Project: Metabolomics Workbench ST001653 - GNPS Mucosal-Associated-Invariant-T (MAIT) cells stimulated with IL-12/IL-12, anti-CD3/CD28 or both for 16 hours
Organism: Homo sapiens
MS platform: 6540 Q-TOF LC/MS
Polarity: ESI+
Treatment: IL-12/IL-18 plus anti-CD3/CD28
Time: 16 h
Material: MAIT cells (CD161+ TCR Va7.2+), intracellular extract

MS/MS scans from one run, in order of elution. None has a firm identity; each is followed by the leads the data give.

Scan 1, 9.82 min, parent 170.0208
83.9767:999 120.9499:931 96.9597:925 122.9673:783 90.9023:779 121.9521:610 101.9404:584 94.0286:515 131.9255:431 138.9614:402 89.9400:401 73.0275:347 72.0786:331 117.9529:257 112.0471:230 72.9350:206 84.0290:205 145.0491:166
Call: Likely inorganic or metal-containing ion.

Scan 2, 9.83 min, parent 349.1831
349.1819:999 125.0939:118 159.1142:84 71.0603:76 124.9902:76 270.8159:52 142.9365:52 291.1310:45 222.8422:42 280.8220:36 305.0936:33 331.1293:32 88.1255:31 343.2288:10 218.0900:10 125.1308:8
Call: Best ion formula, uncertain: C14H30NaO8+. Another ion of the same compound would help confirm this.

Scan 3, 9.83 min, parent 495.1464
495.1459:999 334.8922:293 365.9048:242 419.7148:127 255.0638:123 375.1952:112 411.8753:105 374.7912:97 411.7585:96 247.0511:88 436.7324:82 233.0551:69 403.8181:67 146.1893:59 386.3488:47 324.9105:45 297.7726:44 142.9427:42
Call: Best ion formula, uncertain: C21H28NaO12+.

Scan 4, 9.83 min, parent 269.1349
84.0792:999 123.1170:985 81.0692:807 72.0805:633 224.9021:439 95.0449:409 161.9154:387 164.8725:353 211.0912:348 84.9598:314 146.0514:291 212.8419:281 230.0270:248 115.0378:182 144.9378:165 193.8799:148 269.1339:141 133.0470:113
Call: Unassigned.

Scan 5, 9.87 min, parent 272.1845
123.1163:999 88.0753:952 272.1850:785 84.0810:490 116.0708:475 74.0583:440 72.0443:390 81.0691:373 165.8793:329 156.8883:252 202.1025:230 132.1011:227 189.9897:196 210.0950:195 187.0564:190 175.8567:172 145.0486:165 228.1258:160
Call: Best ion formula, uncertain: C14H26NO4+.
Peaks:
272.1850 = C14H26NO4+ precursor
145.0486 = C6H9O4+
132.1011 = C6H14NO2+
123.1163 = C9H15+
116.0708 = C5H10NO2+
88.0753 = C4H10NO+
84.0810 = C5H10N+
81.0691 = C6H9+
72.0443 = C3H6NO+

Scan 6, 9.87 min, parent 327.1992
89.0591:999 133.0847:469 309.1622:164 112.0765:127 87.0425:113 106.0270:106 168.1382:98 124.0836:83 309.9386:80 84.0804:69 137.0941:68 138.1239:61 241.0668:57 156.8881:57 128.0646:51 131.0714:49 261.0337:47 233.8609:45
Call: Best ion formula, uncertain: C18H31O3S+.
Structure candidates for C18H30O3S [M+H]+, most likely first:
Dodecylbenzenesulfonic acid, CCCCCCCCCCCCc1ccc(S(=O)(=O)O)cc1: 0.06
2-dodecylbenzenesulfonic acid, CCCCCCCCCCCCc1ccccc1S(=O)(=O)O: 0.04
something else: 0.90

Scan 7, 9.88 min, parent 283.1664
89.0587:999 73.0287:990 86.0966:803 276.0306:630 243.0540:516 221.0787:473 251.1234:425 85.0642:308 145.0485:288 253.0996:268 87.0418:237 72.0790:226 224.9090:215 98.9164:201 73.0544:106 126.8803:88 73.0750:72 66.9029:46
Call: Not annotated.

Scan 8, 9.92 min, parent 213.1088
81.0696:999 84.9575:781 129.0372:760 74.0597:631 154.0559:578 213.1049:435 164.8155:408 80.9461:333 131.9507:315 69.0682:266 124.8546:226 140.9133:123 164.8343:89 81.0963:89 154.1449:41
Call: No confident match or formula.

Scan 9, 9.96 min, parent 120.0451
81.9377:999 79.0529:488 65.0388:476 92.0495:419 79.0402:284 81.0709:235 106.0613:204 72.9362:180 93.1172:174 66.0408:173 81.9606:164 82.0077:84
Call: Losses from the precursor: CO to 92.0495.

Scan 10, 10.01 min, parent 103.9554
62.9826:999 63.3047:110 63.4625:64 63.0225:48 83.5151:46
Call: Likely inorganic or metal-containing ion. This scan alone may not settle the call.

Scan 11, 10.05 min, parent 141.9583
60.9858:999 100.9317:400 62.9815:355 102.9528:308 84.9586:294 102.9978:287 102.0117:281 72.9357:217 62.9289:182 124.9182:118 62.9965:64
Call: Likely inorganic or metal-containing ion.

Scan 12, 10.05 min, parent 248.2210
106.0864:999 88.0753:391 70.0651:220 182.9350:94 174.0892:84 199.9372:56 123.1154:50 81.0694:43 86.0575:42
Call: Ion C13H30NO3+, likely [M+H]+ of C13H29NO3; structure open. This scan alone may not settle the call.
Peaks:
106.0864 = C4H12NO2+
88.0753 = C4H10NO+
81.0694 = C6H9+
70.0651 = C4H8N+

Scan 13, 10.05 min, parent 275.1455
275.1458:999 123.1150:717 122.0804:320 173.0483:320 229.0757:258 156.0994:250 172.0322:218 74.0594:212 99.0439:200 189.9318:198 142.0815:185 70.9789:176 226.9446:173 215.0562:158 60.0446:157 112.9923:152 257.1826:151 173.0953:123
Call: No confident match or formula.

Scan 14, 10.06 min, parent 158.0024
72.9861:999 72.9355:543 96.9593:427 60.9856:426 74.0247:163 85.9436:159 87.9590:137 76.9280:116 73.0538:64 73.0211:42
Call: Likely inorganic or metal-containing ion.

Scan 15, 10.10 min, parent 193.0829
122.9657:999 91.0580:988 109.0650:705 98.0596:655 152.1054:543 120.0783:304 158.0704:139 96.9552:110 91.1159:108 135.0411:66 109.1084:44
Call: No confident match or formula.

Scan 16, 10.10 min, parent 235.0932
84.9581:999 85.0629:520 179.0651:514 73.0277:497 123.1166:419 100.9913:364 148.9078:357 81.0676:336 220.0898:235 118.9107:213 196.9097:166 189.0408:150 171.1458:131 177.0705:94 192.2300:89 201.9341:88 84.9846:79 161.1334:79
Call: Unassigned.

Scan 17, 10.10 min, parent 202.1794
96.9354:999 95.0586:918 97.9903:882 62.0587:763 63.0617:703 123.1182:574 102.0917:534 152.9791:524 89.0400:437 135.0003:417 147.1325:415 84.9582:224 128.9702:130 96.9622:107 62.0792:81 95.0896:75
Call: Best ion formula, uncertain: C11H24NO2+. This scan alone may not settle the call. Much of the strong signal is not assigned to this ion.

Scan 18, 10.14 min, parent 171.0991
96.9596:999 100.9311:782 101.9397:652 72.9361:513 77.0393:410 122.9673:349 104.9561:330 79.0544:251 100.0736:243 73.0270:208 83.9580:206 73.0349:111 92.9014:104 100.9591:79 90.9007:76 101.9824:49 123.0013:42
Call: No annotation.

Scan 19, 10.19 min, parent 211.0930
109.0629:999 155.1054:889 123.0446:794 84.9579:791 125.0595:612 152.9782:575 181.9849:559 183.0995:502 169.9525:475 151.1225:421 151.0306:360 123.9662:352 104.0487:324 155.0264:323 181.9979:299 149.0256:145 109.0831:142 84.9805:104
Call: Not annotated.

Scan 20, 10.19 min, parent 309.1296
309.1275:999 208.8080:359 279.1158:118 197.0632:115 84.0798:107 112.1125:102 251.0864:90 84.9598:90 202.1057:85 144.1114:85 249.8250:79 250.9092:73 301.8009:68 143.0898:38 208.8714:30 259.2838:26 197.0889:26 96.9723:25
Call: Not annotated.

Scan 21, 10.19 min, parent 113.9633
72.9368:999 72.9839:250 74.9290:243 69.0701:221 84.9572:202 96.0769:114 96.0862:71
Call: Likely inorganic or metal-containing ion.

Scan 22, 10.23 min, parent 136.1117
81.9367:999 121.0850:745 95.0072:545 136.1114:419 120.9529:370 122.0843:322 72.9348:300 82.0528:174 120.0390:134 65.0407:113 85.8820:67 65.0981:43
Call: Best ion formula, uncertain: C9H14N+. Much of the strong signal is not assigned to this ion.

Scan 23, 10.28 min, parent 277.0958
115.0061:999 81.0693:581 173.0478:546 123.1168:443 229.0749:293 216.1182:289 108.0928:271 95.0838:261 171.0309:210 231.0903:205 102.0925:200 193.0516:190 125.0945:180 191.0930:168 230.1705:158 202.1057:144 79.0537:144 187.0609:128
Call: Losses from the precursor: CH2O2 to 231.0903.

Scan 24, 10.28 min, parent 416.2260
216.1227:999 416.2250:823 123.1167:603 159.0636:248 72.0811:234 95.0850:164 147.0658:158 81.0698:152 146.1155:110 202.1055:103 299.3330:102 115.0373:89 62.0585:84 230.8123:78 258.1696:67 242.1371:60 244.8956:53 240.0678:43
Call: Ion C20H34NO8+, likely [M+H]+ of C20H33NO8; structure open.
Structure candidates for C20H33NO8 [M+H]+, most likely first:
COC(=O)CCC(=O)OCCN1C(C)(C)CC(OC(=O)CCC(=O)O)CC1(C)C (in silico): 0.13
something else: 0.87
Peaks:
416.2250 = C20H34NO8+ precursor
258.1696 = C13H24NO4+
242.1371 = C12H20NO4+
216.1227 = C10H18NO4+
147.0658 = C6H11O4+
123.1167 = C9H15+
95.0850 = C7H11+
81.0698 = C6H9+
72.0811 = C4H10N+

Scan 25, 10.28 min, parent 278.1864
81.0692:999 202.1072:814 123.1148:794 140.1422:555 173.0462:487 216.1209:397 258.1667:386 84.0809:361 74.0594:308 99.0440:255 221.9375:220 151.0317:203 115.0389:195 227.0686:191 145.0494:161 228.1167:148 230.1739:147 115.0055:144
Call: No confident match or formula.
